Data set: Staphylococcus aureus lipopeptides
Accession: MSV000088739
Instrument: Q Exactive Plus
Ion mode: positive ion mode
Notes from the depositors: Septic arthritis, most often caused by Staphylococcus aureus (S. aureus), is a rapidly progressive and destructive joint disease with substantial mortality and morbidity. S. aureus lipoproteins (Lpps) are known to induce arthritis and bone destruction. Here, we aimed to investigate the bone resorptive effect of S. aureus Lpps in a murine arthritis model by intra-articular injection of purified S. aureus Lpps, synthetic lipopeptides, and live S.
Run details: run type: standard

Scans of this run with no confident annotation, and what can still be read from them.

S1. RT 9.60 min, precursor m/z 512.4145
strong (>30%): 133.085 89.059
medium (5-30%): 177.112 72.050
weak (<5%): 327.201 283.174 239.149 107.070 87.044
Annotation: Tentatively Dodecylheptaglycol, CCCCCCCCCCCCOCCOCCOCCOCCOCCOCCOCCO or a related isomer (C26H54O8, [M+NH4]+). Likely class: Organooxygen compounds. Confidence 0.56.
Ranked candidates for C26H54O8 [M+NH4]+: Dodecylheptaglycol, CCCCCCCCCCCCOCCOCCOCCOCCOCCOCCOCCO 0.56; not listed 0.44

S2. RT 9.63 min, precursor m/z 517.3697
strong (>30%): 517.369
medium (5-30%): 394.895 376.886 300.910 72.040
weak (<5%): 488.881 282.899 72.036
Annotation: The ion is C26H54NaO8+. Another ion of the same compound would help confirm this.

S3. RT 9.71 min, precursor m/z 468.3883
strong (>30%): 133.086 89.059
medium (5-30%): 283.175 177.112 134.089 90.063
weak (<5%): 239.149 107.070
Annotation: Likely formula C24H50O7 ([M+NH4]+, ion C24H54NO7+). Likely class: Organooxygen compounds. Confidence 0.88.
Ranked candidates for C24H50O7 [M+NH4]+: Hexaethylene glycol monododecyl ether, CCCCCCCCCCCCOCCOCCOCCOCCOCCOCCO 0.15; CCCCCCCCCCC(C)OCCOCCOCCOCCOCCOCCO (in silico) 0.05; CCCCCCCC(CCCC)OCCOCCOCCOCCOCCOCCO 0.04; not listed 0.76

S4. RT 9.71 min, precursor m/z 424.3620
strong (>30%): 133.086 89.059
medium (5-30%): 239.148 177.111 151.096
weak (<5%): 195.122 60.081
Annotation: Fragment formulas: 239.148 C10H23O6+, 151.096 C6H15O4+. Likely Laureth-5, CCCCCCCCCCCCOCCOCCOCCOCCOCCO or a close isomer (C22H46O6, [M+NH4]+). Confidence 0.77.
Ranked candidates for C22H46O6 [M+NH4]+: Laureth-5, CCCCCCCCCCCCOCCOCCOCCOCCOCCO 0.48; CCCCCCCCCCC(C)OCCOCCOCCOCCOCCO 0.17; CCCCCCCCCC(CC)OCCOCCOCCOCCOCCO 0.09; CCCCCCCC(CCCC)OCCOCCOCCOCCOCCO 0.04; not listed 0.22

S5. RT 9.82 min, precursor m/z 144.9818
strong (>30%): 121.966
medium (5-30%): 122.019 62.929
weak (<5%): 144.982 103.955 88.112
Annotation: Reads as inorganic or metal-containing ion. Confidence 0.80.

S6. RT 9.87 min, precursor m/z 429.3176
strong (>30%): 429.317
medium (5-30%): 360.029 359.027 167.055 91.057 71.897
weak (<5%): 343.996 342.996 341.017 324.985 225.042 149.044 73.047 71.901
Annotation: Reads as siloxane background ion. Confidence 0.95.

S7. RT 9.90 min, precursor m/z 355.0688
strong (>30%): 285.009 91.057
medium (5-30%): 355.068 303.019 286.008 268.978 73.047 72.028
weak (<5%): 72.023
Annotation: Reads as siloxane background ion. Confidence 0.95.

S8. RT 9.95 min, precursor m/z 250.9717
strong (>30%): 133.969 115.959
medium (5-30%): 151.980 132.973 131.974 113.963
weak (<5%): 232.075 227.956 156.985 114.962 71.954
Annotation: Reads as inorganic or metal-containing ion. Confidence 0.80.

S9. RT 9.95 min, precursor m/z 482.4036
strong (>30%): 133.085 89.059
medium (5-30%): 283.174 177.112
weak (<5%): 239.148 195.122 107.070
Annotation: Likely formula C25H52O7 ([M+NH4]+, ion C25H56NO7+). Likely class: Organooxygen compounds. Confidence 0.89.
Ranked candidates for C25H52O7 [M+NH4]+: CCCCCCCCCCCCCOCCOCCOCCOCCOCCOCCO 0.27; CCCCCCCCCCCC(C)OCCOCCOCCOCCOCCOCCO (in silico) 0.08; not listed 0.65

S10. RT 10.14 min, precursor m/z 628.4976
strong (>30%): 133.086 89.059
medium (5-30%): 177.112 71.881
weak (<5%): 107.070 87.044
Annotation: Tentatively CCCCCCCCCCCCCCOCCOCCOCCOCCOCCOCCOCCOCCOCCO or a related isomer (C32H66O10, [M+NH4]+). Likely class: Organooxygen compounds. Confidence 0.65.
Ranked candidates for C32H66O10 [M+NH4]+: CCCCCCCCCCCCCCOCCOCCOCCOCCOCCOCCOCCOCCOCCO 0.65; not listed 0.35

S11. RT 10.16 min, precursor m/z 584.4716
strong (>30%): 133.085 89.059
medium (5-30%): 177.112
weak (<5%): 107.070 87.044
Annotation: Tentatively CCCCCCCCCCCCCCOCCOCCOCCOCCOCCOCCOCCOCCO or a related isomer (C30H62O9, [M+NH4]+). Likely class: Organooxygen compounds. Confidence 0.60.
Ranked candidates for C30H62O9 [M+NH4]+: CCCCCCCCCCCCCCOCCOCCOCCOCCOCCOCCOCCOCCO 0.60; not listed 0.40

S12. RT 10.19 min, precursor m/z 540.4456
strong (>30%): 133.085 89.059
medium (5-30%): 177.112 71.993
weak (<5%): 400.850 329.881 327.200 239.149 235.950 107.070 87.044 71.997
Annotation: Tentatively CCCCCCCCCCCCCCOCCOCCOCCOCCOCCOCCOCCO or a related isomer (C28H58O8, [M+NH4]+). Likely class: Organooxygen compounds. Confidence 0.58.
Ranked candidates for C28H58O8 [M+NH4]+: CCCCCCCCCCCCCCOCCOCCOCCOCCOCCOCCOCCO 0.58; not listed 0.42

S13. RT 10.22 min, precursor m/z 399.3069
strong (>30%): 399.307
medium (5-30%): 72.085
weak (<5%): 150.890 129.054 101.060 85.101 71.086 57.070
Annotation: Low-mass fragments fit 129.054 C6H9O3+, 71.086 C5H11+.

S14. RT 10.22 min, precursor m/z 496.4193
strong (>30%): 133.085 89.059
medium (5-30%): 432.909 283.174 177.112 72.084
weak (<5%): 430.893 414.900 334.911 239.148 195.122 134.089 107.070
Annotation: Likely formula C26H54O7 ([M+NH4]+, ion C26H58NO7+). Confidence 0.89.
Ranked candidates for C26H54O7 [M+NH4]+: 3,6,9,12,15,18-Hexaoxadotriacontan-1-ol, CCCCCCCCCCCCCCOCCOCCOCCOCCOCCOCCO 0.30; CCCCCCCCCCCCC(C)OCCOCCOCCOCCOCCOCCO (in silico) 0.07; not listed 0.63

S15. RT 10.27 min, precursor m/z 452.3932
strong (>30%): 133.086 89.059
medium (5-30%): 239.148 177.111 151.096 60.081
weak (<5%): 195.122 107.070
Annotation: Likely CCCCCCCCCCCCCCOCCOCCOCCOCCOCCO or a close isomer (C24H50O6, [M+NH4]+). Likely class: Organooxygen compounds. Confidence 0.74.
Ranked candidates for C24H50O6 [M+NH4]+: CCCCCCCCCCCCCCOCCOCCOCCOCCOCCO 0.74; not listed 0.26
